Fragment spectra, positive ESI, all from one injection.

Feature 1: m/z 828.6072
59.0611 176
74.9901 68
81.0706 59 C6H9+
88.1127 143
89.0603 144 C4H9O2+
91.9309 449
95.0861 81 C7H11+
101.0142 60
104.1074 119
133.0855 65
236.1509 99 C10H22NO5+
275.1158 75 C12H19O7+
309.2792 999 C20H37O2+
310.2829 137
368.2845 79 C21H38NO4+
530.2343 86
Assignment: [M+NH4]+ of C42H82O14; a weak lead is CCCCCCCCC=CCCCCCCCC(=O)OCCOCCOCCOCCOCCOCCOCCOCCOCCOCCOCCOCCO or something close to it. This scan alone may not settle the call. (p = 0.62). RT 5.0 min.
Chance of each structure for C42H82O14 [M+NH4]+: CCCCCCCCC=CCCCCCCCC(=O)OCCOCCOCCOCCOCCOCCOCCOCCOCCOCCOCCOCCO (0.62) | none of these (0.38)

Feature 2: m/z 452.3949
57.0706 45 C4H9+
59.0613 99
71.0863 24
73.0291 48 C3H5O2+
89.0604 999
91.9322 49
133.0863 546
151.0971 25
155.0705 50 C8H11O3+
163.1332 22
177.1125 52
239.1492 958 C10H23O6+
240.1527 90
377.2662 26
378.2707 24
435.3687 45 C24H51O6+
Assignment: [M+NH4]+ of C24H50O6; a weak lead is CCCCCCCCCCCCCCOCCOCCOCCOCCOCCO or something close to it. (p = 0.52). RT 5.0 min.
Chance of each structure for C24H50O6 [M+NH4]+: CCCCCCCCCCCCCCOCCOCCOCCOCCOCCO (0.52) | none of these (0.48)

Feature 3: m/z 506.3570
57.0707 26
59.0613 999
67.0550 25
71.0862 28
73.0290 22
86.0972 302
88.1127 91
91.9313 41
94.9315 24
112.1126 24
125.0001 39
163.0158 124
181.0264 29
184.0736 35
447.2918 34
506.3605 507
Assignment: Ion formula probably C26H53NO6P+. This scan alone may not settle the call. Much of the strong signal is not assigned to this ion. RT 4.9 min.

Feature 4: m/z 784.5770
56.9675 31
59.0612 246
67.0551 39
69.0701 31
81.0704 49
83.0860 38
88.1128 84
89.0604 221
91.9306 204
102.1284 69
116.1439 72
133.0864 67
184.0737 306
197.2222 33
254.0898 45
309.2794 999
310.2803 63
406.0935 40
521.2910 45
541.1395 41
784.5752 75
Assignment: Small ions: 116.1439 C7H18N+, 102.1284 C6H16N+, 89.0604 C4H9O2+, 88.1128 C5H14N+, 59.0612 C2H7N2+. Commonly read as 89.0604 (polyethylene glycol unit), though other structures fit. RT 5.0 min.

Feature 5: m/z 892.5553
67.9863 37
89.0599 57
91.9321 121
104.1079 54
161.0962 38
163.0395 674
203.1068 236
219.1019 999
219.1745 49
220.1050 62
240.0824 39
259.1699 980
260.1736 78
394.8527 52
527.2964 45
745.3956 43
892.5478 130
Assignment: Small ions: 104.1079 C5H14NO+, 89.0599 C4H9O2+. RT 5.0 min.

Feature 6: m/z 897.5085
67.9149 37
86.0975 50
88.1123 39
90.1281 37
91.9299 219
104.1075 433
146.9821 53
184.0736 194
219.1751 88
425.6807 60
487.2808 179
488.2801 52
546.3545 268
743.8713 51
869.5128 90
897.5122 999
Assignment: Small ions: 104.1075 C5H14NO+, 88.1123 C5H14N+, 86.0975 C5H12N+. Commonly read as 104.1075 (choline), though other structures fit. RT 5.0 min.

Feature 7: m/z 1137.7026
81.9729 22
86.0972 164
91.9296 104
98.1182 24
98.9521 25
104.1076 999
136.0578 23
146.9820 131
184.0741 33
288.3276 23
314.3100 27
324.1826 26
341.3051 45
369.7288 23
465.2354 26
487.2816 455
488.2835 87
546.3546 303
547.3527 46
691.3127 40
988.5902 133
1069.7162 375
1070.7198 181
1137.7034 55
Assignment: Small ions: 104.1076 C5H14NO+, 86.0972 C5H12N+. Commonly read as 104.1076 (choline), though other structures fit. RT 4.9 min.

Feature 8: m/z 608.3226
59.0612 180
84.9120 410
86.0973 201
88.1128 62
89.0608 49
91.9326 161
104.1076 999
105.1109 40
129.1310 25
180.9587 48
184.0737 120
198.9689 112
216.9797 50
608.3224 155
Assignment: Small ions: 104.1076 C5H14NO+, 88.1128 C5H14N+, 86.0973 C5H12N+, 59.0612 C2H7N2+. Commonly read as 104.1076 (choline), though other structures fit. RT 5.0 min.

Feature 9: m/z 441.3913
55.0551 38
57.0709 279 C4H9+
59.0613 999
71.0864 322 C5H11+
83.0499 25
85.1018 156 C6H13+
87.0443 27
88.1128 493
89.0602 55
91.9289 42
101.0603 273 C5H9O2+
103.1423 25
105.9737 26
111.0449 261 C6H7O2+
129.0550 315 C6H9O3+
147.0657 131 C6H11O4+
199.0341 27
241.1803 30
343.3194 29
373.2114 45
396.4075 30
Assignment: Likely formula C27H52O4 ([M+H]+, ion C27H53O4+). (p = 0.90). RT 5.0 min.
Chance of each structure for C27H52O4 [M+H]+: CCCCCCCCCCCCCOC(=O)CCCCC(=O)OCCCCCCCC (in silico) (0.14) | none of these (0.86)

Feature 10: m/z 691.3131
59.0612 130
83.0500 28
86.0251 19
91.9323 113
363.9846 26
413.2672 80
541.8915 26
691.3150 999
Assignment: Ion formula probably C34H54NaO9P2+. Another ion of the same compound would help confirm this. RT 5.0 min.

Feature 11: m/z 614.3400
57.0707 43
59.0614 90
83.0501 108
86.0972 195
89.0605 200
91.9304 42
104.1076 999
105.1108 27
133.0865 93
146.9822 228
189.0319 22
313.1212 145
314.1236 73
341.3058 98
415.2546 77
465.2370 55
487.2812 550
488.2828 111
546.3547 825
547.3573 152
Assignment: Small ions: 104.1076 C5H14NO+, 89.0605 C4H9O2+, 86.0972 C5H12N+, 59.0614 C2H7N2+. Commonly read as 104.1076 (choline), 89.0605 (polyethylene glycol unit), 86.0972 (leucine or isoleucine immonium), though other structures fit. RT 4.9 min.

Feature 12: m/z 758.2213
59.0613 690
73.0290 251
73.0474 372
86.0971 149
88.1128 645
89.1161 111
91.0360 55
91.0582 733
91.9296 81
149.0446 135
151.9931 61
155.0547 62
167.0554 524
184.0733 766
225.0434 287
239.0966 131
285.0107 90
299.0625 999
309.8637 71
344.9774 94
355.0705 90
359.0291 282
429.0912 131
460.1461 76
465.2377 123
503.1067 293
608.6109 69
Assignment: Reads as siloxane background ion. (p = 0.95). RT 5.0 min.

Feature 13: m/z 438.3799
59.0613 165
87.0448 24
88.1126 56
89.0605 231
90.9775 30
91.9308 100
102.1284 999
133.0864 129
239.1497 203 C10H23O6+
Assignment: Ion formula probably C23H52NO6+. (p = 0.76). RT 5.0 min.

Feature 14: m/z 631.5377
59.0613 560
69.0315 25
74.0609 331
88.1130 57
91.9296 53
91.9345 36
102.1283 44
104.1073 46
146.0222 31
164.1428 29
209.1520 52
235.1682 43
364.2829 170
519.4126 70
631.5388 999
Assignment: Small ions: 104.1073 C5H14NO+, 102.1283 C6H16N+, 88.1130 C5H14N+, 74.0609 C3H8NO+, 59.0613 C2H7N2+. RT 5.0 min.

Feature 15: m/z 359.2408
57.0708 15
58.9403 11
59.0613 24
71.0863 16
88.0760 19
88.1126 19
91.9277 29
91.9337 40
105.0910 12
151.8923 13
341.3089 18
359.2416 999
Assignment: Ion formula C17H36NaO6+; adduct and structure open. Another ion of the same compound would help confirm this. RT 5.0 min.

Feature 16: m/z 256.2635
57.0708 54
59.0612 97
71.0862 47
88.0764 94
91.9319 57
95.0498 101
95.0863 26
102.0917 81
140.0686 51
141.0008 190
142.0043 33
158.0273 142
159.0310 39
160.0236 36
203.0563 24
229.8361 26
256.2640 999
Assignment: Likely formula C16H33NO ([M+H]+, ion C16H34NO+). RT 5.0 min.

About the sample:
Species: Homo sapiens
Instrument: Q-Exactive
Preparation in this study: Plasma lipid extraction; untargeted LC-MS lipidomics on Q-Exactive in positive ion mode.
Material: plasma
Clinical group: early-stage lung cancer
Method: positive mode LC-MS, Q-Exactive
Dataset: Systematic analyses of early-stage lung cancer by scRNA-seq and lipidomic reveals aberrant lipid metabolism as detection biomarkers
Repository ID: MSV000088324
